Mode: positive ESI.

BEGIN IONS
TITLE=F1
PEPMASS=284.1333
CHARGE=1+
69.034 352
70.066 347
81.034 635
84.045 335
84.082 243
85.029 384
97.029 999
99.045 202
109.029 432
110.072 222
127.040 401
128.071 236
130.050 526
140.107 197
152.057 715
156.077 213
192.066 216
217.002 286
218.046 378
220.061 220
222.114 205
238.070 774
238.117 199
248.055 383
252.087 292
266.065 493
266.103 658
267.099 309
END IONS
Low-mass fragments fit 156.077 C6H10N3O2+, 140.107 C8H14NO+, 130.050 C5H8NO3+, 128.071 C6H10NO2+, 127.040 C6H7O3+, 110.072 C5H8N3+, 109.029 C6H5O2+, 99.045 C5H7O2+, 97.029 C5H5O2+, 85.029 C4H5O2+, 84.082 C5H10N+, 84.045 C4H6NO+, 81.034 C5H5O+, 70.066 C4H8N+, 69.034 C4H5O+. Commonly read as 110.072 (histidine immonium), 84.082 (lysine or pipecolate immonium), 84.045 (glutamate or glutamine fragment), though other structures fit. No confident formula. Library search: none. RT = 2.6 min

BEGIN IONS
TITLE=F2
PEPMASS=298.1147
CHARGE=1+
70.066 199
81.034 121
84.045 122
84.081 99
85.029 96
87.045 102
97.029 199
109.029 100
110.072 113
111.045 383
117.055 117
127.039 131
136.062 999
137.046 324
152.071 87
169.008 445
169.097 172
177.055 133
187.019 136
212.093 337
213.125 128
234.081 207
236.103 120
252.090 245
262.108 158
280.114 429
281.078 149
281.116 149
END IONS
Mass differences fit C6H10O5 to 136.062. Low-mass fragments fit 137.046 C5H5N4O+, 136.062 C5H6N5+, 117.055 C5H9O3+, 110.072 C5H8N3+, 97.029 C5H5O2+, 87.045 C4H7O2+, 85.029 C4H5O2+, 84.081 C5H10N+, 84.045 C4H6NO+, 81.034 C5H5O+, 70.066 C4H8N+. Commonly read as 136.062 (protonated adenine), 70.066 (proline immonium), though other structures fit. No confident formula. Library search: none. RT = 2.6 min

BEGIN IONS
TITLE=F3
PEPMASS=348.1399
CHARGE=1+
70.066 270 C4H8N+
72.081 197 C4H10N+
81.034 327 C5H5O+
84.045 202 C4H6NO+
84.081 294 C5H10N+
88.040 570 C3H6NO2+
97.029 274 C5H5O2+
102.056 371 C4H8NO2+
111.045 435 C6H7O2+
126.055 214 C6H8NO2+
127.039 200 C6H7O3+
130.050 197 C5H8NO3+
136.076 999 C8H10NO+
138.056 295 C7H8NO2+
154.087 688 C8H12NO2+ (C5H10N2O6 lost)
162.077 293 C6H12NO4+ (C7H10N2O4 lost)
168.066 297 C8H10NO3+ (C5H12N2O5 lost)
173.092 234 C7H13N2O3+ (C6H9NO5 lost)
186.077 179 C8H12NO4+ (C5H10N2O4 lost)
198.077 364 C9H12NO4+ (C4H10N2O4 lost)
199.019 219
216.087 299 C9H14NO5+ (C4H8N2O3 lost)
235.129 383 C9H19N2O5+ (C4H3NO3 lost)
284.121 186
302.135 706 C12H20N3O6+ (CH2O2 lost)
312.109 309
330.118 790
330.160 286
END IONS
Ion formula probably C13H22N3O8+. Confidence 0.56. RT = 2.6 min

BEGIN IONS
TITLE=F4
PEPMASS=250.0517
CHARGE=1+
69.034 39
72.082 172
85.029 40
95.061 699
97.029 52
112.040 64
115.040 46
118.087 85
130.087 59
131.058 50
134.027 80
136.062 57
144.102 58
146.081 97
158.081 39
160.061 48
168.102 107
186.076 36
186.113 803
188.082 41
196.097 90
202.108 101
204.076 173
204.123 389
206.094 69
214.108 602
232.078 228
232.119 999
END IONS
Low-mass fragments fit 136.062 C5H6N5+, 130.087 C6H12NO2+, 118.087 C5H12NO2+, 112.040 C5H6NO2+, 97.029 C5H5O2+, 95.061 C5H7N2+, 72.082 C4H10N+. No confident formula. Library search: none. RT = 2.6 min

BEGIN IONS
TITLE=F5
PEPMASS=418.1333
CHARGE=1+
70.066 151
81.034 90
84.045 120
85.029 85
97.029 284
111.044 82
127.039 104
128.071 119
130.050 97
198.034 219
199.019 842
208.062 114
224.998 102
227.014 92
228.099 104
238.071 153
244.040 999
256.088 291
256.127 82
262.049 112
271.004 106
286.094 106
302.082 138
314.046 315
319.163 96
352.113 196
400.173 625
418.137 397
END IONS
Mass differences fit C6H12O6 to 238.071. Low-mass fragments fit 130.050 C5H8NO3+, 127.039 C6H7O3+, 111.044 C6H7O2+, 97.029 C5H5O2+, 85.029 C4H5O2+, 84.045 C4H6NO+, 81.034 C5H5O+, 70.066 C4H8N+. Commonly read as 70.066 (proline immonium), though other structures fit. No confident formula. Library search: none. RT = 2.6 min

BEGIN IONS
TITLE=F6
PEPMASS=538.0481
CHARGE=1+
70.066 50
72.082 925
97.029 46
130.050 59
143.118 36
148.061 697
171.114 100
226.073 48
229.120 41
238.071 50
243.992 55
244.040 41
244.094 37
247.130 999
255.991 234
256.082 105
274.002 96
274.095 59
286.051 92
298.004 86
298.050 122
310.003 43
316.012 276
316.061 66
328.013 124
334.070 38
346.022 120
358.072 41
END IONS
Low-mass fragments fit 171.114 C8H15N2O2+, 130.050 C5H8NO3+, 72.082 C4H10N+, 70.066 C4H8N+. No confident formula. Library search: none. RT = 2.6 min

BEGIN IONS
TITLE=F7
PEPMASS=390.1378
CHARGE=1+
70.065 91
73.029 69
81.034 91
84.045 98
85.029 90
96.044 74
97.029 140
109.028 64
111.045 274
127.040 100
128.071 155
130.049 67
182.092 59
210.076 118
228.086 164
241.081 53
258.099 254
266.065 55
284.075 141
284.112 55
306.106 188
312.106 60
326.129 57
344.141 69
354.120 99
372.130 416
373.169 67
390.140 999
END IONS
Mass differences fit H2O to 372.130, C6H10O5 to 228.086, C6H12O6 to 210.076. Low-mass fragments fit 128.071 C6H10NO2+, 127.040 C6H7O3+, 111.045 C6H7O2+, 97.029 C5H5O2+, 96.044 C5H6NO+, 85.029 C4H5O2+, 84.045 C4H6NO+, 81.034 C5H5O+, 73.029 C3H5O2+, 70.065 C4H8N+. Commonly read as 84.045 (glutamate or glutamine fragment), 70.065 (proline immonium), though other structures fit. No confident formula. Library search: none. RT = 2.6 min

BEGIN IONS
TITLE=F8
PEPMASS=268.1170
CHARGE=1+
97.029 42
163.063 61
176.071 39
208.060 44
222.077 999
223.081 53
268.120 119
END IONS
Mass differences fit C2H6O to 222.077. Candidate ion formulas, none certain: C13H18NO5+ 0.72. If right, neutral C13H17NO5, [M+H]+. Assuming C13H18NO5+: assigned ions: 222.077 C11H12NO4+, 208.060 C10H10NO4+, 97.029 C5H5O2+. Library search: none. RT = 2.6 min

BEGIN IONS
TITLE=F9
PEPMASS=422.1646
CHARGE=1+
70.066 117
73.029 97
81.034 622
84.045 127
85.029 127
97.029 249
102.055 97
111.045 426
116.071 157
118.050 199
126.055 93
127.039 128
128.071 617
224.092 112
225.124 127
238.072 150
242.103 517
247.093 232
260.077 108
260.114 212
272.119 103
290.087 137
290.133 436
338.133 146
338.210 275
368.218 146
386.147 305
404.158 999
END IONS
Mass differences fit 2 H2O to 386.147, C6H10O5 to 260.114, C6H12O6 to 242.103. Low-mass fragments fit 128.071 C6H10NO2+, 127.039 C6H7O3+, 118.050 C4H8NO3+, 116.071 C5H10NO2+, 111.045 C6H7O2+, 102.055 C4H8NO2+, 97.029 C5H5O2+, 85.029 C4H5O2+, 84.045 C4H6NO+, 81.034 C5H5O+, 73.029 C3H5O2+, 70.066 C4H8N+. No confident formula. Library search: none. RT = 2.6 min

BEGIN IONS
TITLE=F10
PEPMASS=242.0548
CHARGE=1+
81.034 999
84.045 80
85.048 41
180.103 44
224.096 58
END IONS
Low-mass fragments fit 84.045 C4H6NO+, 81.034 C5H5O+. No confident formula. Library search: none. RT = 2.6 min

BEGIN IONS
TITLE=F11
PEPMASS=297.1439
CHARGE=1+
70.066 87 C4H8N+
72.081 38 C4H10N+
81.035 41 C5H5O+
84.082 125 C5H10N+
85.029 22 C4H5O2+
86.097 29 C5H12N+
97.029 58 C5H5O2+
109.029 24 C6H5O2+ (C8H16N2O3 lost)
110.060 27 C6H8NO+ (C8H13NO4 lost)
110.072 22
111.045 29 C6H7O2+ (C8H14N2O3 lost)
130.087 61 C6H12NO2+ (C8H9NO3 lost)
136.062 110
137.046 51
150.092 184 C9H12NO+ (C5H9NO4 lost)
153.041 260
168.066 54 C8H10NO3+ (C6H11NO2 lost)
169.008 53
207.113 61 C11H15N2O2+ (C3H6O3 lost)
212.093 27 C10H14NO4+ (C4H7NO lost)
249.124 33 C13H17N2O3+ (CH4O2 lost)
251.103 32 C12H15N2O4+ (C2H6O lost)
252.087 23 C12H14NO5+ (C2H7N lost)
279.068 63
279.100 47
279.136 26 C14H19N2O4+ (H2O lost)
280.111 42
297.146 999 C14H21N2O5+ precursor
END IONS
Ion formula probably C14H21N2O5+. A better scan would help confirm this. Confidence 0.65. RT = 2.6 min

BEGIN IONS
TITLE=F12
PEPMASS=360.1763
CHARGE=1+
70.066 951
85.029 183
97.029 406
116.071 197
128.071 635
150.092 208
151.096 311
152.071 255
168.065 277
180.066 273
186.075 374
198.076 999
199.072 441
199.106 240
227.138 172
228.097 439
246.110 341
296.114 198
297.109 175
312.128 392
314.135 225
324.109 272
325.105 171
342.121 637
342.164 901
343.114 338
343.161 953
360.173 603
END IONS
Mass differences fit C2H6O to 314.135. Low-mass fragments fit 150.092 C9H12NO+, 128.071 C6H10NO2+, 116.071 C5H10NO2+, 97.029 C5H5O2+, 85.029 C4H5O2+, 70.066 C4H8N+. Commonly read as 70.066 (proline immonium), though other structures fit. No confident formula. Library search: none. RT = 2.6 min

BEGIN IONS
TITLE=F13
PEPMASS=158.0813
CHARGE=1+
60.045 69 C2H6NO+ (C5H6O2 lost)
69.034 235 C4H5O+ (C3H7NO2 lost)
70.030 62 C3H4NO+ (C4H8O2 lost)
70.066 160 C4H8N+ (C3H4O3 lost)
74.024 57 C2H4NO2+ (C5H8O lost)
84.045 367 C4H6NO+ (C3H6O2 lost)
84.082 138 C5H10N+ (C2H2O3 lost)
86.097 52 C5H12N+ (C2O3 lost)
88.040 419 C3H6NO2+ (C4H6O lost)
95.086 61
97.065 57 C6H9O+ (CH3NO2 lost)
98.061 141 C5H8NO+ (C2H4O2 lost)
98.097 88
98.976 768
99.045 137 C5H7O2+ (C2H5NO lost)
106.992 46
112.040 74 C5H6NO2+ (C2H6O lost)
112.076 681 C6H10NO+ (CH2O2 lost)
112.113 255
113.060 60 C6H9O2+ (CH3NO lost)
116.071 147 C5H10NO2+ (C2H2O lost)
116.986 234
130.050 120 C5H8NO3+ (C2H4 lost)
130.087 104 C6H12NO2+ (CO lost)
140.035 454
140.071 194 C7H10NO2+ (H2O lost)
140.107 134
158.082 999 C7H12NO3+ precursor
END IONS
Ion formula C7H12NO3+; adduct and structure open. Confidence 0.98. RT = 2.6 min.
Candidates for C7H11NO3 [M+H]+, with the chance of each: Paramethadione, CCC1(C)OC(=O)N(C)C1=O, p=0.23; not listed, p=0.77

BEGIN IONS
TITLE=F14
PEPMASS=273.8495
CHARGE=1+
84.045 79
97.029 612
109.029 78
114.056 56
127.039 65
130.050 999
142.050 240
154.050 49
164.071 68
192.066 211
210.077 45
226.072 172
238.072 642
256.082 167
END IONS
No confident formula. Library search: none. RT = 2.6 min

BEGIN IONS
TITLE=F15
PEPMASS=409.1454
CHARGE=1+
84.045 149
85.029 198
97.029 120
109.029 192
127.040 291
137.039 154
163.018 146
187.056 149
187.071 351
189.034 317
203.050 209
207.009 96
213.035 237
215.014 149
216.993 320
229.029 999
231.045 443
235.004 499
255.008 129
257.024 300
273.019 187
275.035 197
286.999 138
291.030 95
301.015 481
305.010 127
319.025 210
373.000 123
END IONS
Low-mass fragments fit 127.040 C6H7O3+, 109.029 C6H5O2+, 97.029 C5H5O2+, 85.029 C4H5O2+, 84.045 C4H6NO+. No confident formula. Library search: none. RT = 2.6 min

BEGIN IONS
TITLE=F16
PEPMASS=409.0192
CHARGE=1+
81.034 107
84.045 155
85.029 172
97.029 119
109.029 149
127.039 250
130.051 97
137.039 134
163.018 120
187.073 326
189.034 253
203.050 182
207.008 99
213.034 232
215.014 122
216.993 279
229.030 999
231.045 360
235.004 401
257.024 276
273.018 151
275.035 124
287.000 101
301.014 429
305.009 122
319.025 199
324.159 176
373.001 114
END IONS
Mass differences fit 2 H2O to 373.001. Low-mass fragments fit 130.051 C5H8NO3+, 127.039 C6H7O3+, 109.029 C6H5O2+, 97.029 C5H5O2+, 85.029 C4H5O2+, 84.045 C4H6NO+, 81.034 C5H5O+. Commonly read as 84.045 (glutamate or glutamine fragment), though other structures fit. No confident formula. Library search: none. RT = 2.6 min

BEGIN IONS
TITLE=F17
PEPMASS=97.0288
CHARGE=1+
51.024 11 C4H3+ (CH2O2 lost)
53.003 13 C3HO+ (C2H4O lost)
55.019 7 C3H3O+ (C2H2O lost)
69.034 146 C4H5O+ (CO lost)
70.066 7
71.014 103 C3H3O2+ (C2H2 lost)
97.029 999 C5H5O2+ precursor
END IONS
Ion C5H5O2+, likely [M+H]+ of C5H4O2; structure open. Confidence 0.87. RT = 2.6 min.
Candidates for C5H4O2 [M+H]+, with the chance of each: 4-Pyrone, O=c1ccocc1, p=0.14; 2,5-dioxabicyclo[4.1.0]hepta-1(6),3-diene, C1=COC2=C(C2)O1, p=0.05; not listed, p=0.81

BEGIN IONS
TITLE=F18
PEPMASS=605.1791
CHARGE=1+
72.081 46 C4H10N+
85.029 52 C4H5O2+
97.029 36
127.039 33
130.086 46 C6H12NO2+
145.050 41 C6H9O4+
196.098 39
216.123 59 C10H18NO4+
234.134 53 C10H20NO5+
244.118 130 C11H18NO5+
262.129 287 C11H20NO6+
263.132 104
284.060 35
296.075 212 C11H15NNaO7+
299.073 44 C8H15N2O10+
314.085 999 C11H17NNaO8+
332.084 30
353.083 210 C9H18N2NaO11+
371.094 65
407.097 66 C17H20NaO10+ (C5H14N2O6 lost)
425.106 309
END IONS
[2M+Na]+ of C11H17NO8; a weak lead is N-Fructosyl pyroglutamate, O=C(O)C1CCC(=O)N1CC1(O)OC(CO)C(O)C1O or something close to it. This ion alone may not settle the call. Confidence 0.50. RT = 2.6 min

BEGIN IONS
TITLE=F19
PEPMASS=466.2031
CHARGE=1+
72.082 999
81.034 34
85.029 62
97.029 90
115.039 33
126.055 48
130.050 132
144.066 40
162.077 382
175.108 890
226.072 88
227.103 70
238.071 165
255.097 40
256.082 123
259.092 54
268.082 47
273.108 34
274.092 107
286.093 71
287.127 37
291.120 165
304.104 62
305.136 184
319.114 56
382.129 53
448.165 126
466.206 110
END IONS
Low-mass fragments fit 130.050 C5H8NO3+, 97.029 C5H5O2+, 85.029 C4H5O2+, 72.082 C4H10N+. No confident formula. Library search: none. RT = 2.6 min

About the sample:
Source given for the study: cereal vinegar sediment (food)
MS platform: Q Exactive HF-X
Method: positive mode, HSS T3, Q Exactive HF-X
Material: cereal vinegar sediment
Extract: 80% methanol
Project: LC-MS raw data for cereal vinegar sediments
